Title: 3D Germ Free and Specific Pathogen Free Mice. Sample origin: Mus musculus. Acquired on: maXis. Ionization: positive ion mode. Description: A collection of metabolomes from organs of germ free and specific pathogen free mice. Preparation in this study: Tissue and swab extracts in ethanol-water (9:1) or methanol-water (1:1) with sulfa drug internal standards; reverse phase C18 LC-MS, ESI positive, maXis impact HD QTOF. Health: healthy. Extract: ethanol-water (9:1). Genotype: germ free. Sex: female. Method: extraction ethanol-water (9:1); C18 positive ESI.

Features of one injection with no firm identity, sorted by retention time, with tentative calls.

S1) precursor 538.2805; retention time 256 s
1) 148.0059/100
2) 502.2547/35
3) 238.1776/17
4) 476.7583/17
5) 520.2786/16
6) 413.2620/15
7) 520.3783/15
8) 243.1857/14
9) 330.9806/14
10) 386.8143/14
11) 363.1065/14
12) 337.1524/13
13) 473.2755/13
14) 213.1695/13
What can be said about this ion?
[M+Na]+ of C26H45NO7S; a weak lead is Taurocholic acid, CC(CCC(=O)NCCS(=O)(=O)O)C1CCC2C3C(O)CC4CC(O)CCC4(C)C3CC(O)C12C or something close to it.

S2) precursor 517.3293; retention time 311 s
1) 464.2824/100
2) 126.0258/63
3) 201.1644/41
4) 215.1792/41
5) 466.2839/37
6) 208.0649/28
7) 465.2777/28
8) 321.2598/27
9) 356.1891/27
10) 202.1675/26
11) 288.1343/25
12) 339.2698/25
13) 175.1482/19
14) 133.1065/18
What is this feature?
C26H49N2O6S+; most likely C26H45NO6S as [M+NH4]+. No structure assigned. Likely class: Steroids and steroid derivatives. (p = 0.79).
Candidates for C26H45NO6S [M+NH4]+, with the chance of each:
Taurodeoxycholic acid, CC(CCC(=O)NCCS(=O)(=O)O)C1CCC2C3CCC4CC(O)CCC4(C)C3CC(O)C12C (25%)
CC(CCC(=O)NCCS(=O)(=O)O)C1CCC2C1C(C)CC1C2C(O)CC2CC(O)CCC21C (9%)
CC(CCC(=O)NCCS(=O)(=O)O)C1CCC2C3C(O)CC4C(O)CCCC4(C)C3CCC12C (6%)
none of these (60%)
Fragment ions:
175.1482 C13H19+
201.1644 C15H21+
208.0649 C7H14NO4S+
215.1792 C16H23+
321.2598 C21H37S+
356.1891 C18H30NO4S+
464.2824 C26H42NO4S+ loss of 2 H2O + NH3
465.2777 C25H41N2O4S+ loss of CH8O2
466.2839 C25H42N2O4S+•

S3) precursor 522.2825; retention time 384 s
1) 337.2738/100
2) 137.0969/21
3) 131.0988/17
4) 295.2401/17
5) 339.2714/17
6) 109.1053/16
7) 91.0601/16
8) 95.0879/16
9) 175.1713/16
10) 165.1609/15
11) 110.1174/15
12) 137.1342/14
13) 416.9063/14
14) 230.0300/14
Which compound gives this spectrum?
Ion formula probably C24H45NO9P+. Likely class: Glycerophospholipids. (p = 0.60).
Fragment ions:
137.0969 C9H13O+
295.2401 C15H36O3P+
337.2738 C21H37O3+

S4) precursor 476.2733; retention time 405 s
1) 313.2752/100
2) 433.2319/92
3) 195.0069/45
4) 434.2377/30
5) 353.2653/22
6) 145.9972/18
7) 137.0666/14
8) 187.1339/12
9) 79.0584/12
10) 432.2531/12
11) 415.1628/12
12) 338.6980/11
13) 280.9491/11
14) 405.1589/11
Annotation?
Probably LPE 16:0, C21H44NO7P, as [M+Na]+. (p = 0.75).
Fragment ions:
145.9972 C2H6NNaO3P+
187.1339 C10H19O3+
313.2752 C19H37O3+
353.2653 C19H38NaO4+
433.2319 C19H39NaO7P+ loss of C2H5N

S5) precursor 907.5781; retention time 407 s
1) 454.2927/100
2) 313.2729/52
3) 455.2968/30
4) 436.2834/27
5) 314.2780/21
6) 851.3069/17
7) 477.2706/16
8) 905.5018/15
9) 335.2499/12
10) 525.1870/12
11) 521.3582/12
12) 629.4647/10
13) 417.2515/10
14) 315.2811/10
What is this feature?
Ion formula probably C42H89N2O14P2+. (p = 0.87).
Fragment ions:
313.2729 C19H37O3+
521.3582 C27H54O7P+
525.1870 C18H39O13P2+

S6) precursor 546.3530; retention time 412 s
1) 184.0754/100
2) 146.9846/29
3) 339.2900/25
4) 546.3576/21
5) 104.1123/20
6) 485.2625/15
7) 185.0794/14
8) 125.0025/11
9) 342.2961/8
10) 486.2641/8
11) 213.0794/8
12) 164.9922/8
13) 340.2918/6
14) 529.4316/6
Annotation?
Probably LPC 20:3, C28H52NO7P, as [M+H]+. (p = 0.79).
Fragment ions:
146.9846 C4H4O4P+
184.0754 C12H10NO+
339.2900 C21H39O3+
546.3576 C28H53NO7P+ (precursor)

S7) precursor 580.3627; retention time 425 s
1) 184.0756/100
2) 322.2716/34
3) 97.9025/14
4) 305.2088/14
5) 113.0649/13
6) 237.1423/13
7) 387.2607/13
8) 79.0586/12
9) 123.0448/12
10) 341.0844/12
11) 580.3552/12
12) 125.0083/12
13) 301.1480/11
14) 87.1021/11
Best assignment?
Ion formula probably C28H55NO9P+. A better scan would help confirm this. (p = 0.75).
Fragment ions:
123.0448 C7H7O2+
125.0083 C2H5O6+
184.0756 C12H10NO+
580.3552 C28H55NO9P+ (precursor)

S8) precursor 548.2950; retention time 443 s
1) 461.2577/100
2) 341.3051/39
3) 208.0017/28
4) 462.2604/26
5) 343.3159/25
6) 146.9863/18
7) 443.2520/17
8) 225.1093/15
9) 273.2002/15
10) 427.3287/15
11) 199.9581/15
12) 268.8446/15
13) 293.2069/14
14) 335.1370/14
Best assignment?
Ion formula probably C24H48NNaO9P+.
